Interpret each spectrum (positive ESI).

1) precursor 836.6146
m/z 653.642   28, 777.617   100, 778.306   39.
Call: Ion C46H88NNaO8P+, likely [M+Na]+ of C46H88NO8P; structure open. Likely class: Glycerophospholipids. A better scan would help confirm this. Estimated probability 0.82. Observed at 22.3 min.
Peaks: m/z 777.617 C45H87NaO6P+ (CHNO2 lost)

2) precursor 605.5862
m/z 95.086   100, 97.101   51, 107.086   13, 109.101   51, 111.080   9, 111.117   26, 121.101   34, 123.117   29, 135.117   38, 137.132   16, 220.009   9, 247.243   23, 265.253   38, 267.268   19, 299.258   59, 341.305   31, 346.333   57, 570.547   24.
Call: Reads as inorganic or metal-containing ion. A better scan would help confirm this. Estimated probability 0.78. Observed at 22.8 min.

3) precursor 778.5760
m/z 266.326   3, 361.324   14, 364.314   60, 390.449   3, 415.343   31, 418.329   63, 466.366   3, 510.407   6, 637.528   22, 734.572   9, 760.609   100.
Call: The ion is C45H81NO7P+. A better scan would help confirm this. Observed at 22.1 min.

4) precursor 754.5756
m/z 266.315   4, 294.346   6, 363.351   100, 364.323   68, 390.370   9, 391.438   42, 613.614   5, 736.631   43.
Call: The ion is C43H81NO7P+. A better scan would help confirm this. Observed at 22.6 min.

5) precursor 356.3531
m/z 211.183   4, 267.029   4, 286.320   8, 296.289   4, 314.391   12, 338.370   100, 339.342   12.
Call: Best ion formula, uncertain: C22H46NO2+. Some main peaks are unassigned, so the spectrum may be mixed. Observed at 22.4 min.

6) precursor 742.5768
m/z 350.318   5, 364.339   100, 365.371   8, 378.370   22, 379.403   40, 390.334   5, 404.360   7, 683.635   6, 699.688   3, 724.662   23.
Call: Best ion formula, uncertain: C42H81NO7P+. A better scan would help confirm this. Some main peaks are unassigned, so the spectrum may be mixed. Observed at 22.8 min.

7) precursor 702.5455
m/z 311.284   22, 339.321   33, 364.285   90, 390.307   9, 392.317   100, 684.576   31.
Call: Tentatively the lipid PE 34:0 (C39H78NO8P, [M+H-H2O]+). Estimated probability 0.65. Observed at 22.2 min.
Peaks: m/z 364.285 C22H38NO3+; m/z 392.317 C24H42NO3+

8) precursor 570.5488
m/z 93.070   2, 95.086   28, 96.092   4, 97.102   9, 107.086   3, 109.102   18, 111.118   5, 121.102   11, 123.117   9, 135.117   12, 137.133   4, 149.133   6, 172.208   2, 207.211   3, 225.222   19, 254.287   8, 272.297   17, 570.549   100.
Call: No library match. Formula: undetermined. Fragments with one fitting formula: 149.133 C11H17+, 137.133 C10H17+, 135.117 C10H15+, 123.117 C9H15+, 121.102 C9H13+, 111.118 C8H15+, 109.102 C8H13+, 107.086 C8H11+, 97.102 C7H13+, 95.086 C7H11+, 93.070 C7H9+. Observed at 22.8 min.

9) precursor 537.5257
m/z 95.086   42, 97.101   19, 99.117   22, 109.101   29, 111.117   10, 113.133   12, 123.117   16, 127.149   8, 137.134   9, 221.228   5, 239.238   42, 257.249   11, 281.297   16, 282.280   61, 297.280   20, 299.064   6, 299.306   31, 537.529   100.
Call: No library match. Formula: undetermined. Fragments with one fitting formula: 127.149 C9H19+, 123.117 C9H15+, 113.133 C8H17+, 111.117 C8H15+, 109.101 C8H13+, 99.117 C7H15+, 97.101 C7H13+, 95.086 C7H11+. Observed at 22.7 min.

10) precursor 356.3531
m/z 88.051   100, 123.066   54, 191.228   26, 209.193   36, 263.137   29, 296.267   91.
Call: Best ion formula, uncertain: C22H46NO2+. Some main peaks are unassigned, so the spectrum may be mixed. Observed at 22.8 min.

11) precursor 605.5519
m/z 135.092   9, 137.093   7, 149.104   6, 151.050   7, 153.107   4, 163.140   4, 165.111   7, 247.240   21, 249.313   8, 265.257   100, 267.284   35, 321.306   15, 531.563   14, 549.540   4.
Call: Best ion formula, uncertain: C39H73O4+. Some main peaks are unassigned, so the spectrum may be mixed. Observed at 22.5 min.

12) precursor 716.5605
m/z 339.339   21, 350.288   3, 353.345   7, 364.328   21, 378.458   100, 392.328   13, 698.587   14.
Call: Best ion formula, uncertain: C40H79NO7P+. A better scan would help confirm this. Some main peaks are unassigned, so the spectrum may be mixed. Observed at 22.6 min.

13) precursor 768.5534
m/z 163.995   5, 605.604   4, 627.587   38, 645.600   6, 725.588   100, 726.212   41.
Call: Best ion formula, uncertain: C41H80NNaO8P+. A better scan would help confirm this. Some main peaks are unassigned, so the spectrum may be mixed. Observed at 22.5 min.

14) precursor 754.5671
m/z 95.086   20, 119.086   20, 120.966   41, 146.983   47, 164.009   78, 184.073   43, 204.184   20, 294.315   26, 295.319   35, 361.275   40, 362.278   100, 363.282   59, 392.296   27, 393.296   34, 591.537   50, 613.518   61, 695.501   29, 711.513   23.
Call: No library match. Formula: undetermined. Fragments with one fitting formula: 119.086 C9H11+, 95.086 C7H11+. Observed at 22.1 min.

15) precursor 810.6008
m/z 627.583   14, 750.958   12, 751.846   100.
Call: Best ion formula, uncertain: C44H86NNaO8P+. A better scan would help confirm this. Some main peaks are unassigned, so the spectrum may be mixed. Observed at 22.4 min.

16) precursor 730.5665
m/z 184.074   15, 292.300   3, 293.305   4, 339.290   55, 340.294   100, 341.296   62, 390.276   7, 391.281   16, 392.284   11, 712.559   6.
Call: Best ion formula, uncertain: C41H79NO7P+. The selected precursor is its M+2 isotope peak. Observed at 22.0 min.

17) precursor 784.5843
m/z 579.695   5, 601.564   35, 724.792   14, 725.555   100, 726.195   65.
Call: Best ion formula, uncertain: C42H84NNaO8P+. A better scan would help confirm this. Observed at 22.1 min.

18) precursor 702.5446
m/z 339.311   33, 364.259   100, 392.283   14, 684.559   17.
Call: The ion is C39H77NO7P+. A better scan would help confirm this. Observed at 22.0 min.

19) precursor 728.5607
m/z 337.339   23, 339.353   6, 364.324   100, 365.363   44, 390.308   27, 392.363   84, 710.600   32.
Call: Best ion formula, uncertain: C41H79NO7P+. A better scan would help confirm this. Observed at 22.4 min.

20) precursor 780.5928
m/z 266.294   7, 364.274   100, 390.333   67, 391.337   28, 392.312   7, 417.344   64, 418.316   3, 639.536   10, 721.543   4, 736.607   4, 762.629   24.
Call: Best ion formula, uncertain: C45H83NO7P+. Observed at 22.7 min.

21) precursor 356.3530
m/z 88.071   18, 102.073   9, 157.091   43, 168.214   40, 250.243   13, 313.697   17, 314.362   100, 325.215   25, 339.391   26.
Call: Best ion formula, uncertain: C22H46NO2+. Observed at 22.5 min.

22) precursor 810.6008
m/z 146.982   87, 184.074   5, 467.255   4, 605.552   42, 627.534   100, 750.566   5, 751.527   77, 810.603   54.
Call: Probably PC 36:1, C44H86NO8P, as [M+Na]+. A better scan would help confirm this. Estimated probability 0.76. Observed at 22.4 min.
Peaks: m/z 146.982 C2H5NaO4P+; m/z 605.552 C39H73O4+; m/z 627.534 C39H72NaO4+ (C5H14NO4P lost); m/z 751.527 C41H77NaO8P+ (C3H9N lost); m/z 810.603 C44H86NNaO8P+ (precursor)

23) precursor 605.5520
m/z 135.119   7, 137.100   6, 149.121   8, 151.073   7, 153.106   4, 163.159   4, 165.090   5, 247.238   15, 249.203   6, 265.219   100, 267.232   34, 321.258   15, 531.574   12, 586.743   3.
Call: Best ion formula, uncertain: C39H73O4+. Some main peaks are unassigned, so the spectrum may be mixed. Observed at 22.7 min.

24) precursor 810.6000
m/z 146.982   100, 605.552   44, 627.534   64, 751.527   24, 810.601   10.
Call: The ion is C44H86NNaO8P+. A better scan would help confirm this. Estimated probability 0.92. Observed at 22.1 min.
Peaks: m/z 146.982 C2H5NaO4P+; m/z 605.552 C39H73O4+; m/z 627.534 C39H72NaO4+ (C5H14NO4P lost); m/z 751.527 C41H77NaO8P+ (C3H9N lost); m/z 810.601 C44H86NNaO8P+ (precursor)

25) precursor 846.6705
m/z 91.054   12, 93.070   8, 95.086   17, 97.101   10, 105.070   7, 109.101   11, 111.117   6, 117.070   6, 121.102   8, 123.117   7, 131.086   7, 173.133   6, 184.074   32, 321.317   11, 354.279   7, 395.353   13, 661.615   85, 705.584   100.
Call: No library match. Formula: undetermined. Fragments with one fitting formula: 173.133 C13H17+, 131.086 C10H11+, 123.117 C9H15+, 121.102 C9H13+, 117.070 C9H9+, 111.117 C8H15+, 109.101 C8H13+, 105.070 C8H9+, 97.101 C7H13+, 95.086 C7H11+, 93.070 C7H9+, 91.054 C7H7+. Observed at 22.3 min.

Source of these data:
Organism or sample type: Homo sapiens
Mass spectrometer: LTQ Orbitrap Velos
Study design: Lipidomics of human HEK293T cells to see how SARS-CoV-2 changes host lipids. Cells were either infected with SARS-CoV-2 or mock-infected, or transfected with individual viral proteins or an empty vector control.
Strain: HEK293T
Treatment: viral protein NSP2 plasmid
Material: cells
Time: 48 h
Data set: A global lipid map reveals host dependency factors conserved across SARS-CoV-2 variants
